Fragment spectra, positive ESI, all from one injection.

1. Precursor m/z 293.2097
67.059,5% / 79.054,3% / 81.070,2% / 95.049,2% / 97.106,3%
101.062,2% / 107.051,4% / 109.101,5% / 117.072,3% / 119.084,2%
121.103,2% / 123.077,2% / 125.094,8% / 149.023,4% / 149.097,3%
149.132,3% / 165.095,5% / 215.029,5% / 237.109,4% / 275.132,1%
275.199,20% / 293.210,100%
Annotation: Neutral losses: H2O to 275.199. Fragments with one fitting formula: 149.132 C11H17+, 109.101 C8H13+, 81.070 C6H9+, 79.054 C6H7+. Retention time: 541 s.

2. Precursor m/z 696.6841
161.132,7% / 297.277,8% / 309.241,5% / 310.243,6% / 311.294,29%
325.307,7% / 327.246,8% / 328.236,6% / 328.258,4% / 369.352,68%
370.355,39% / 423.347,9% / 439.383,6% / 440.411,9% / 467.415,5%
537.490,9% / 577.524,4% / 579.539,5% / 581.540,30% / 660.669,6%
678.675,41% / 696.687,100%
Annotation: Fragments with one fitting formula: 161.132 C12H17+. Retention time: 547 s.

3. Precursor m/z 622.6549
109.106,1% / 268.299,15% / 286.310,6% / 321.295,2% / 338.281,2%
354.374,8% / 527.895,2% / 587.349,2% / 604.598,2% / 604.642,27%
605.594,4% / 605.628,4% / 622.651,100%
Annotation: Neutral losses: NH3 to 605.628, H2O to 604.642. Retention time: 549 s.

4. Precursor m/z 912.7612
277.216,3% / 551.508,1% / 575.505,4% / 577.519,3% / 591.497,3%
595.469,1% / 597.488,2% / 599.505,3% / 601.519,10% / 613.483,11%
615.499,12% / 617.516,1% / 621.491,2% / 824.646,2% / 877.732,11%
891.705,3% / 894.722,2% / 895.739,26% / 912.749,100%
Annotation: Assigned ions: 895.739 C57H99O7+, 615.499 C39H67O5+. Ion formula probably C57H102NO7+. Retention time: 553 s.

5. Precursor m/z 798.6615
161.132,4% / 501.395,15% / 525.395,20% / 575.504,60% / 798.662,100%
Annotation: Main product ions: 575.504 C37H67O4+, 525.395 C34H53O4+, 501.395 C32H53O4+, 161.132 C12H17+. Ion formula probably C50H88NO6+. Retention time: 561 s.

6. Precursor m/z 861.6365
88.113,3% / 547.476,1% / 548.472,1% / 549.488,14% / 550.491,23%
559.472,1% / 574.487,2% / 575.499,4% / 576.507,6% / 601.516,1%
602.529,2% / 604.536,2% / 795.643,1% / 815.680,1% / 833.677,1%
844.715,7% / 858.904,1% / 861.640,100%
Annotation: Ion formula probably C53H90KO6+. Retention time: 579 s.

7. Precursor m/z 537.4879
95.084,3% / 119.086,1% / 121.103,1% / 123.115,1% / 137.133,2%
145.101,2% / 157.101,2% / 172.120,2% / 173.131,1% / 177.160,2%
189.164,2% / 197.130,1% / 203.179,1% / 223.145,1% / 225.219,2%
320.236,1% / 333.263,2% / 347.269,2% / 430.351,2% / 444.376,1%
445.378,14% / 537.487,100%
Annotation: Fragments with one fitting formula: 173.131 C13H17+, 157.101 C12H13+, 145.101 C11H13+, 137.133 C10H17+, 119.086 C9H11+. Retention time: 593 s.

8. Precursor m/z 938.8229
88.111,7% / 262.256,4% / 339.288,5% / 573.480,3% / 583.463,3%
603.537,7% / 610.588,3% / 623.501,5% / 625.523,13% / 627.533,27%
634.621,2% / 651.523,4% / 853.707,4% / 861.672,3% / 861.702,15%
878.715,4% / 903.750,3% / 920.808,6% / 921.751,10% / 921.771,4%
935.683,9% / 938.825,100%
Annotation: Neutral losses: H2O to 920.808. Main product ions: 920.808 C60H106NO5+, 627.533 C41H71O4+, 623.501 C41H67O4+, 339.288 C21H39O3+. Ion formula probably C60H108NO6+. Retention time: 597 s.

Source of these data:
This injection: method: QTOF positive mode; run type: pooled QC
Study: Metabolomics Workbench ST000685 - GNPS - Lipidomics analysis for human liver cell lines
Keywords: Metabolomics Workbench, ST000685, MS analysis
Accession: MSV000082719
